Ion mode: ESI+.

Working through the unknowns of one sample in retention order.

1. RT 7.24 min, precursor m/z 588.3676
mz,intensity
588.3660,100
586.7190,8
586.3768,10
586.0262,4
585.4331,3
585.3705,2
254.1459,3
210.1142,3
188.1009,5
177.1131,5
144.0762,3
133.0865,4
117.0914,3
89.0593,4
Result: By mass alone: 144.0762 C5H10N3O2+, 133.0865 C6H13O3+, 117.0914 C6H13O2+, 89.0593 C4H9O2+. Possible markers: 133.0865 (polyethylene glycol unit), 89.0593 (polyethylene glycol unit). No formula scored well. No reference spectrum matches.

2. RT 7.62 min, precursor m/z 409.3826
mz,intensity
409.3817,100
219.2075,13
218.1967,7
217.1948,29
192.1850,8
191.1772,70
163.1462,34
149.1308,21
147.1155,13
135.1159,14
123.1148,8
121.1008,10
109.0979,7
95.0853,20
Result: Composition C30H49+; not identified further. May be an in-source fragment.

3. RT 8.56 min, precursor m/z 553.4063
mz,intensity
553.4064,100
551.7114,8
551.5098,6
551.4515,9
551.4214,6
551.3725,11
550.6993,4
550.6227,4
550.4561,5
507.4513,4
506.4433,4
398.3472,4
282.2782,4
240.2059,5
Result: No formula scored well. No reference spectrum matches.

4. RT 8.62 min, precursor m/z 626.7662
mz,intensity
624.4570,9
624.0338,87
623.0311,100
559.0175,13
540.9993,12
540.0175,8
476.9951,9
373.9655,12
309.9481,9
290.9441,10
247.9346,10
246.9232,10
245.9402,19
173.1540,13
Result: By mass alone: 173.1540 C10H21O2+. No formula scored well. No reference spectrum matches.

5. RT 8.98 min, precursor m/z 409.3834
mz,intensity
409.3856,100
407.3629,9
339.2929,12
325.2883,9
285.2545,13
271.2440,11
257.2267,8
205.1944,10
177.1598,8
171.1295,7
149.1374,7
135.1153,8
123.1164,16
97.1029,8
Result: Possibly a dimer of the ion at 205.1944. By mass alone: 123.1164 C9H15+. No formula scored well. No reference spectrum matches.
